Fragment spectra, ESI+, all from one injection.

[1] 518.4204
[67.055, 19] "C5H7+"
[81.071, 26] "C6H9+"
[91.055, 24] "C7H7+"
[93.070, 93] "C7H9+"
[95.086, 37] "C7H11+"
[105.070, 48] "C8H9+"
[107.086, 21] "C8H11+"
[119.086, 50] "C9H11+"
[121.101, 100] "C9H13+"
[219.174, 48] "C15H23O+"
-> C32H56NO4+; most likely C32H52O4 as [M+NH4]+. No structure assigned. Likely class: Prenol lipids. Confidence 0.88. Energy setting: 27.5.

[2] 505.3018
[69.071, 15] "C5H9+"
[72.081, 22] "C4H10N+"
[84.081, 7] "C5H10N+"
[86.097, 100] "C5H12N+"
[140.143, 15] "C9H18N+"
[189.091, 7] "C12H13O2+"
[202.122, 10] "C13H16NO+"
[434.228, 23] "C22H32N3O6+ (C4H9N lost)"
[488.275, 28] "C26H38N3O6+ (NH3 lost)"
[505.301, 9] "precursor"
-> Tentative composition C26H41N4O6+. Confidence 0.61. Energy setting: 27.5.

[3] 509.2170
[91.055, 16] "C7H7+"
[137.060, 100] "C8H9O2+"
[151.075, 44] "C9H11O2+"
[161.060, 34] "C10H9O2+"
[175.075, 17] "C11H11O2+"
[189.091, 15] "C12H13O2+"
[195.102, 11] "C11H15O3+"
[297.112, 11] "C18H17O4+"
[311.128, 16] "C19H19O4+ (C10H14O4 lost)"
[355.153, 12]
-> Tentative composition C29H33O8+. Confidence 0.81. Energy setting: 27.5.

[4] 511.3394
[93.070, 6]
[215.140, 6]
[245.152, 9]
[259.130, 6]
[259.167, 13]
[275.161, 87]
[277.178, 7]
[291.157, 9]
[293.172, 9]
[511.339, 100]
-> Tentative composition C30H48NaO5+. Energy setting: 27.5.

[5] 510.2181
[133.101, 21] "C10H13+"
[145.101, 23] "C11H13+"
[157.101, 40] "C12H13+"
[173.096, 53] "C12H13O+"
[175.111, 82] "C12H15O+"
[221.117, 29] "C13H17O3+"
[259.096, 19] "C15H15O4+"
[277.107, 63] "C15H17O5+"
[313.128, 100] "C15H21O7+ (C6H15NO6 lost)"
[331.138, 42]
-> C21H36NO13+; most likely C21H32O13 as [M+NH4]+. No structure assigned. Confidence 0.79. Energy setting: 27.5.

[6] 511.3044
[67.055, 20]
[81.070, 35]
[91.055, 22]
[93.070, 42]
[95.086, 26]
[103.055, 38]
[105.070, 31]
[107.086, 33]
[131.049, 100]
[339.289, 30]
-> Small ions: 107.086 C8H11+, 105.070 C8H9+, 103.055 C8H7+, 95.086 C7H11+, 93.070 C7H9+, 91.055 C7H7+, 81.070 C6H9+, 67.055 C5H7+. Commonly read as 91.055 (benzyl or tropylium), though other structures fit. Ranked ion formulas (unconfirmed): C31H43O6+, score 0.46. Energy setting: 27.5.

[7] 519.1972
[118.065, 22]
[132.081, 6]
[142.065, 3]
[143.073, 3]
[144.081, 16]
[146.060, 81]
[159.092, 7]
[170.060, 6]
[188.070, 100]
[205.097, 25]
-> Ranked ion formulas (unconfirmed): C25H31N2O10+, score 0.69. If C25H31N2O10+: peaks explained: 205.097 C11H13N2O2+, 188.070 C11H10NO2+, 170.060 C11H8NO+, 159.092 C10H11N2+, 146.060 C9H8NO+, 144.081 C10H10N+, 132.081 C9H10N+, 118.065 C8H8N+. Energy setting: 27.5.

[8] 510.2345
[123.044, 42] "C7H7O2+"
[131.049, 24] "C9H7O+"
[133.065, 13] "C9H9O+"
[137.060, 65] "C8H9O2+"
[149.060, 19] "C9H9O2+"
[151.075, 25] "C9H11O2+"
[163.075, 38] "C10H11O2+"
[177.091, 100] "C11H13O2+"
[313.143, 20]
[331.154, 23] "C19H23O5+ (C6H13NO5 lost)"
-> [M+NH4]+ of C25H32O10; a weak lead is COc1cc(C2Oc3c(OC)cc(CCCO)cc3C2COC2OCC(O)C(O)C2O)ccc1O or something close to it. Confidence 0.52. Energy setting: 27.5.
Structure candidates for C25H32O10 [M+NH4]+, most likely first: COc1cc(C2Oc3c(OC)cc(CCCO)cc3C2COC2OCC(O)C(O)C2O)ccc1O: 0.37; COc1cc(C2Oc3c(OC)cc(CCCO)cc3C2COC2OC(CO)C(O)C2O)ccc1O: 0.03; COc1cc(C2Oc3c(OC)cc(CCCOC4OCC(O)C(O)C4O)cc3C2CO)ccc1O (in silico): 0.03; not listed: 0.57

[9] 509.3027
[81.071, 77] "C6H9+"
[93.070, 71] "C7H9+"
[95.086, 50] "C7H11+"
[105.070, 46] "C8H9+"
[107.086, 43] "C8H11+"
[109.102, 35] "C8H13+"
[119.086, 58] "C9H11+"
[121.101, 100] "C9H13+"
[205.195, 36] "C15H25+"
[231.114, 58] "C13H20KO+"
-> Tentative composition C30H46KO4+. Confidence 0.86. Energy setting: 27.5.

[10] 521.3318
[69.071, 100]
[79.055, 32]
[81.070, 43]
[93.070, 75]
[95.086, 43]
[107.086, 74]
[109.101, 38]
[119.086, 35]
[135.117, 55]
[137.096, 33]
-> Small ions: 137.096 C9H13O+, 135.117 C10H15+, 119.086 C9H11+, 109.101 C8H13+, 107.086 C8H11+, 95.086 C7H11+, 93.070 C7H9+, 81.070 C6H9+, 79.055 C6H7+. Energy setting: 27.5.

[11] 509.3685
[55.055, 19] "C4H7+"
[67.055, 25] "C5H7+"
[69.071, 51] "C5H9+"
[81.070, 88] "C6H9+"
[83.086, 25] "C6H11+"
[95.086, 100] "C7H11+"
[97.102, 17] "C7H13+"
[109.101, 53] "C8H13+"
[123.117, 27] "C9H15+"
[293.283, 19]
-> Tentative composition C26H53O9+. Confidence 0.58. Energy setting: 27.5.

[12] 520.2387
[57.034, 15] "C3H5O+"
[71.050, 96] "C4H7O+"
[83.050, 13] "C5H7O+"
[85.029, 100] "C4H5O2+"
[107.049, 7] "C7H7O+"
[129.055, 24] "C6H9O3+"
[147.065, 10] "C6H11O4+"
[154.062, 28] "C8H10O3+•"
[163.075, 20] "C10H11O2+"
[195.101, 44] "C11H15O3+"
-> [M+NH4]+ of C23H34O12; a weak lead is C=CCc1cc(OC)c(OC2OC(COC3OC(C)C(O)C(O)C3O)C(O)C(O)C2O)c(OC)c1 or something close to it. Likely class: Organooxygen compounds. Confidence 0.52. Energy setting: 27.5.
Structure candidates for C23H34O12 [M+NH4]+, most likely first: C=CCc1cc(OC)c(OC2OC(COC3OC(C)C(O)C(O)C3O)C(O)C(O)C2O)c(OC)c1: 0.38; not listed: 0.62

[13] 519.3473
[81.070, 15] "C6H9+"
[91.055, 12] "C7H7+"
[93.070, 17] "C7H9+"
[95.086, 12] "C7H11+"
[103.055, 39] "C8H7+"
[105.070, 27] "C8H9+"
[107.086, 15] "C8H11+"
[119.085, 30] "C9H11+"
[131.049, 100] "C9H7O+"
[145.101, 12] "C11H13+"
-> Tentative composition C34H47O4+. Confidence 0.78. Energy setting: 27.5.

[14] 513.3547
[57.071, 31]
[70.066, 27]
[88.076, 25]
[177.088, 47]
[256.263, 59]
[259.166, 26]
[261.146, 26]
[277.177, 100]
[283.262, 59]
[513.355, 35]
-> Small ions: 88.076 C4H10NO+, 70.066 C4H8N+. Commonly read as 70.066 (proline immonium), though other structures fit. Energy setting: 27.5.

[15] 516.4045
[105.070, 29] "C8H9+"
[121.065, 29] "C8H9O+"
[133.101, 17] "C10H13+"
[135.080, 21] "C9H11O+"
[145.101, 81] "C11H13+"
[157.101, 23] "C12H13+"
[161.096, 100] "C11H13O+"
[175.111, 43] "C12H15O+"
[201.163, 36] "C15H21+"
[217.158, 36] "C15H21O+"
-> Tentative composition C32H54NO4+. Confidence 0.83. Energy setting: 27.5.

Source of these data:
Study organism: Illicium henryi
Instrument: Q Exactive
Data set: Reference metabolome of Illicium henryi, several tissues, redundant spectra removed
